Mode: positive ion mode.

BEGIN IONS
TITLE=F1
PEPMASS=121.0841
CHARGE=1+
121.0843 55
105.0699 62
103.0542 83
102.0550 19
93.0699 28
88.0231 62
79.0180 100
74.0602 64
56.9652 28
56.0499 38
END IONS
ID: Composition C8H10N+; not identified further. What was isolated is the M+1 isotope of that ion. Observed at 46 s.

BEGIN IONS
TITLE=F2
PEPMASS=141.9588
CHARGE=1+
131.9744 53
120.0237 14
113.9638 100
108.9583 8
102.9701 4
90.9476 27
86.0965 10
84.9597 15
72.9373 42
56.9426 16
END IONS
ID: Likely inorganic or metal-containing ion. (p = 0.80). Observed at 46 s.

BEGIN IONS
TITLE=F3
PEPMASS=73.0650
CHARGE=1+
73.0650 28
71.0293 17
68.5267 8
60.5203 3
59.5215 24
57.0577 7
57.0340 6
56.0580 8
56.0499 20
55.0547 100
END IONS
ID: Precursor loses H2O to 55.0547. C4H9O+; most likely C4H8O as [M+H]+. No structure assigned. Class: Organooxygen compounds. (p = 0.99). Observed at 47 s.
Ranked candidates for C4H8O [M+H]+: 2-methylpropanal, CC(C)C=O 39%; Butanone, CCC(C)=O 11%; not listed 50%

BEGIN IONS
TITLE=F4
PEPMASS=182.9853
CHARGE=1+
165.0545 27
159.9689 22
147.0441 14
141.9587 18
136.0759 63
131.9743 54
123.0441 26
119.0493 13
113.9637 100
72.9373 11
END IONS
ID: Probably not a sample metabolite as such: iron adduct ion, FeC5H7N2O2+. (p = 0.77). Observed at 48 s.

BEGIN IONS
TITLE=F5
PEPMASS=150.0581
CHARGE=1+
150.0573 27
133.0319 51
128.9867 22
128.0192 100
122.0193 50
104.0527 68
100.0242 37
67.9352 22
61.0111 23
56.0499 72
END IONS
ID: Precursor loses NH3 to 133.0319, CH2O2 to 104.0527. Composition C5H12NO2S+; not identified further. A better scan would help confirm this. Much of the strong signal is not assigned to this ion. Observed at 48 s.

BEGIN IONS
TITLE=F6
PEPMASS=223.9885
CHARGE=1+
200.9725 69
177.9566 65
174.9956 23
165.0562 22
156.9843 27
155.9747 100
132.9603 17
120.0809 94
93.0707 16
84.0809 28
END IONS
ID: Likely inorganic or metal-containing ion. (p = 0.80). Observed at 49 s.

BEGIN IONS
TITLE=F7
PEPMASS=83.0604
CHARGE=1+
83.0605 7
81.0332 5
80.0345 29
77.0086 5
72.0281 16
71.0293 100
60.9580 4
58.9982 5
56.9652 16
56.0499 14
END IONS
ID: Precursor loses HCN to 56.0499. Composition C4H7N2+; not identified further. May be an in-source fragment. Much of the strong signal is not assigned to this ion. Observed at 50 s.

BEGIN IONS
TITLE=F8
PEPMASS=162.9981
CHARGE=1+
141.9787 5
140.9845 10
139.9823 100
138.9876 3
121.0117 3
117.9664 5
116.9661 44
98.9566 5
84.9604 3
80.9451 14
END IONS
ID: Likely inorganic or metal-containing ion. (p = 0.80). Observed at 51 s.

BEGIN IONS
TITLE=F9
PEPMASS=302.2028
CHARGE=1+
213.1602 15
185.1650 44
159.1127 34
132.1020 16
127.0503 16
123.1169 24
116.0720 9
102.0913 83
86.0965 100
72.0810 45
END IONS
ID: Fragments with one fitting formula: 86.0965 C5H12N+, 72.0810 C4H10N+. Commonly read as 86.0965 (leucine or isoleucine immonium), though other structures fit. Observed at 51 s.

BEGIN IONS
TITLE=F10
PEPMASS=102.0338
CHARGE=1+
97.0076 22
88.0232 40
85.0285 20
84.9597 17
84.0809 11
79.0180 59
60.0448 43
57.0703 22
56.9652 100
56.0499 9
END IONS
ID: Unassigned. Observed at 53 s.

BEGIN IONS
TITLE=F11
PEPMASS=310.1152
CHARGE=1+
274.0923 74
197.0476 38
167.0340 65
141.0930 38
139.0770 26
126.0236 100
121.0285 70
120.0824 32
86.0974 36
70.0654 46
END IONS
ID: C11H20NO9+; most likely C11H19NO9 as [M+H]+. No structure assigned. A better scan would help confirm this. (p = 0.78). Observed at 54 s.
Ranked candidates for C11H19NO9 [M+H]+: N-acetylneuraminate, CC(=O)NC1C(O)CC(O)(C(=O)O)OC1C(O)C(O)CO 25%; Aceneuramic acid, CC(=O)NC(C(O)CC(=O)C(=O)O)C(O)C(O)C(O)CO 17%; CC(=O)NC(C(O)C(O)CO)C1OC(O)(C(=O)O)CC1O 12%; CC(=O)NC1C(O)CC2(OC1C(O)C(O)CO)OC2(O)O 4%; CC(=O)NC1C(O)CC(O)(C(=O)O)OC(C(O)CO)C1O 3%; not listed 39%

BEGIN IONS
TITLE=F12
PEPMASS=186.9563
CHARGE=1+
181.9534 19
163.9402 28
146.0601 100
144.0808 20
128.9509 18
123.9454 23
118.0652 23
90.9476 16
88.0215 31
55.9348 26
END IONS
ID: Probably not a sample metabolite as such: iron adduct ion, FeC4H5NO4+. (p = 0.97). Observed at 57 s.

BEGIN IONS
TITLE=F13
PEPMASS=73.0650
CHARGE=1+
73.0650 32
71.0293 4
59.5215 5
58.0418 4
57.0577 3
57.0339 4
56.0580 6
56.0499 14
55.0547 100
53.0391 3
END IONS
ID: Precursor loses H2O to 55.0547. C4H9O+; most likely C4H8O as [M+H]+. No structure assigned. Class: Organooxygen compounds. (p = 0.99). Observed at 57 s.
Ranked candidates for C4H8O [M+H]+: 2-methylpropanal, CC(C)C=O 39%; Butanone, CCC(C)=O 11%; not listed 50%

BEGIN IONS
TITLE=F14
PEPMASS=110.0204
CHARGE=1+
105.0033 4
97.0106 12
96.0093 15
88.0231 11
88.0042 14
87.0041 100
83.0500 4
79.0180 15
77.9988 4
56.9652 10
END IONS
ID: Probably not a sample metabolite as such: magnesium adduct ion, MgC2H4N3O+. A better scan would help confirm this. (p = 0.89). Observed at 58 s.

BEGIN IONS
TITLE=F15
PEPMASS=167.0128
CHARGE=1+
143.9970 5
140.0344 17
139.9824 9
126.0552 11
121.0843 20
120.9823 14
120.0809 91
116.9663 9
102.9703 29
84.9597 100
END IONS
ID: Probably not a sample metabolite as such: calcium adduct ion, CaC5H7N2O2+. (p = 0.86). Observed at 61 s.

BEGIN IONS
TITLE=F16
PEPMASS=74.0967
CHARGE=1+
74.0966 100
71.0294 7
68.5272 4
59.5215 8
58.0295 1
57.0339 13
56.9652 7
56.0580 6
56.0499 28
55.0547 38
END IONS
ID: Tentative composition C4H12N+. Observed at 62 s.

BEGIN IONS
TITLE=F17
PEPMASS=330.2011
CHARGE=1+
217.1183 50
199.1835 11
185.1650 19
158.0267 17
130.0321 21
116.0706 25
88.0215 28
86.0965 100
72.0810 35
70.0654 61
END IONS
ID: Peaks explained: 217.1183 C9H17N2O4+, 86.0965 C5H12N+, 70.0654 C4H8N+. C15H28N3O5+; most likely C15H27N3O5 as [M+H]+. No structure assigned. (p = 0.81). Observed at 63 s.

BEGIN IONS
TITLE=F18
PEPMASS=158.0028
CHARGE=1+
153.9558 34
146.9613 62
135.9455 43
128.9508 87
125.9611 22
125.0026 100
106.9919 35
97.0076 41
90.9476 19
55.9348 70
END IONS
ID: Likely inorganic or metal-containing ion. (p = 0.80). Observed at 63 s.

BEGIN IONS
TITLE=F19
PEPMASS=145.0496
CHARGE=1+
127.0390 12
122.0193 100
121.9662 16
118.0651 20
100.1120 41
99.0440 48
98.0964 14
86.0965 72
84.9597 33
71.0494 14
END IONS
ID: Precursor loses H2O to 127.0390, CH2O2 to 99.0440, C2H2O3 to 71.0494. Observed at 63 s.

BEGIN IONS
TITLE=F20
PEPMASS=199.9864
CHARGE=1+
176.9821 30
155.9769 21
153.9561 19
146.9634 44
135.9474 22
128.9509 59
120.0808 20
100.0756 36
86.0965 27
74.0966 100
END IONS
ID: Likely inorganic or metal-containing ion. A better scan would help confirm this. (p = 0.69). Observed at 64 s.

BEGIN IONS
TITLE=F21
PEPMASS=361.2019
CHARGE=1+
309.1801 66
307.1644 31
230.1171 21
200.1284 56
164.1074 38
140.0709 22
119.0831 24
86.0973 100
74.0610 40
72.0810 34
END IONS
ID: Fragments with one fitting formula: 164.1074 C10H14NO+, 86.0973 C5H12N+, 74.0610 C3H8NO+, 72.0810 C4H10N+. Commonly read as 86.0973 (leucine or isoleucine immonium), though other structures fit. Observed at 65 s.

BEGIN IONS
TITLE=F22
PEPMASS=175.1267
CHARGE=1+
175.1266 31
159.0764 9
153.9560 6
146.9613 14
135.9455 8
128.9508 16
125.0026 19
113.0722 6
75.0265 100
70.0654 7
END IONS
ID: Peaks explained: 75.0265 C3H7S+, 70.0654 C4H8N+. Tentative composition C8H19N2S+. (p = 0.72). Observed at 65 s.

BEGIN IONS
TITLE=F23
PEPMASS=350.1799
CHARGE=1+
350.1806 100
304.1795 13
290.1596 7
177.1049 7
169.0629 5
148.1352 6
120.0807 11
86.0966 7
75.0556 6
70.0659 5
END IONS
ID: Precursor loses C2H4O2 to 290.1596. Tentative composition C15H28NO8+. A better scan would help confirm this. Observed at 66 s.

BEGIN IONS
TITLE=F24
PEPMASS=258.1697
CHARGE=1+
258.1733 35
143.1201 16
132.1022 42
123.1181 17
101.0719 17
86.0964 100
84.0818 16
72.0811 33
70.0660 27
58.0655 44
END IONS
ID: Tentative composition C13H24NO4+. This spectrum alone may not be enough to confirm it. (p = 0.76). Observed at 66 s.
Ranked candidates for C13H23NO4 [M+H]+: 4-oxo-4-(2,2,6,6-tetramethylpiperidin-4-yl)oxybutanoic acid, CC1(C)CC(OC(=O)CCC(=O)O)CC(C)(C)N1 32%; COC(=O)CC(=O)OC1CC(C)(C)NC(C)(C)C1 5%; not listed 63%

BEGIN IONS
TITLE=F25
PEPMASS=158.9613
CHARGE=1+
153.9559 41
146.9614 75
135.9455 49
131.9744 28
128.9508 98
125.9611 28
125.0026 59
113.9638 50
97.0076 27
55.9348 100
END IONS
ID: Likely inorganic or metal-containing ion. (p = 0.80). Observed at 66 s.

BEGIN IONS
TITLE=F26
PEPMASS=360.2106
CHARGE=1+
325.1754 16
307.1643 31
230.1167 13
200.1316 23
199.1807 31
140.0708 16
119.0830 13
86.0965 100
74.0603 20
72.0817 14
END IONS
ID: Precursor loses H2O + NH3 to 325.1754. Tentatively Leu-Leu-Asp, CC(C)CC(N)C(=O)NC(CC(C)C)C(=O)NC(CC(=O)O)C(=O)O or a related isomer (C16H29N3O6, [M+H]+). (p = 0.51). Observed at 67 s.
Ranked candidates for C16H29N3O6 [M+H]+: Leu-Leu-Asp, CC(C)CC(N)C(=O)NC(CC(C)C)C(=O)NC(CC(=O)O)C(=O)O 30%; Leu-Ile-Asp, CCC(C)C(NC(=O)C(N)CC(C)C)C(=O)NC(CC(=O)O)C(=O)O 7%; Ile-Leu-Asp, CCC(C)C(N)C(=O)NC(CC(C)C)C(=O)NC(CC(=O)O)C(=O)O 5%; Ile-Ile-Asp, CCC(C)C(N)C(=O)NC(C(=O)NC(CC(=O)O)C(=O)O)C(C)CC 5%; not listed 53%

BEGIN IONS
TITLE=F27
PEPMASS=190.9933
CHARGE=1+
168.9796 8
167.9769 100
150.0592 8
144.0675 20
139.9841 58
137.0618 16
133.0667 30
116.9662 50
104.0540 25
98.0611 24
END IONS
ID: Likely inorganic or metal-containing ion. (p = 0.80). Observed at 69 s.

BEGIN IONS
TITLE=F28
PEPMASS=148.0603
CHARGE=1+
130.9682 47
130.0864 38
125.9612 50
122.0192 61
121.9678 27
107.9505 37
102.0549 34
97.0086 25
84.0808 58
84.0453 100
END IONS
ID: Precursor loses CH2O2 to 102.0549, CH2O2 + H2O to 84.0453. Composition C5H10NO4+; not identified further. Much of the strong signal is not assigned to this ion. Observed at 71 s.

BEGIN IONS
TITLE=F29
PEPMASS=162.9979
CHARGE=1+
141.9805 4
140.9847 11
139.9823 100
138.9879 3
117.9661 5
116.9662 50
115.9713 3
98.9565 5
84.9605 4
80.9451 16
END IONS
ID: Likely inorganic or metal-containing ion. (p = 0.80). Observed at 72 s.

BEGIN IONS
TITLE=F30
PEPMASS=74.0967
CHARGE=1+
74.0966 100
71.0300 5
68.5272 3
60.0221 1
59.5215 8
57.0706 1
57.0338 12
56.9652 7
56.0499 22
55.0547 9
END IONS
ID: Tentative composition C4H12N+. Observed at 72 s.

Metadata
Organism: Mus musculus
Mass spectrometer: Q-Exactive
Study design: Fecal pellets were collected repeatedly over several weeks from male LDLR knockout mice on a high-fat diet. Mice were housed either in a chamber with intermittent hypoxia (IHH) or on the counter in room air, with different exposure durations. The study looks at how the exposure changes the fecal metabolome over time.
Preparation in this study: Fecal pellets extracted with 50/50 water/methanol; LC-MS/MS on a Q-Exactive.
Extract: 50/50 water/methanol
Cage: 12
Genotype: LDLR knockout
Medium: high-fat diet
Treatment: room air control
Dose: 4 weeks
Time: collection 6
Latitude and longitude as deposited: 32.84 N, 117.26 W
Material: feces
Setting: On counter
Project: Mouse Fecal Metabolites
Repository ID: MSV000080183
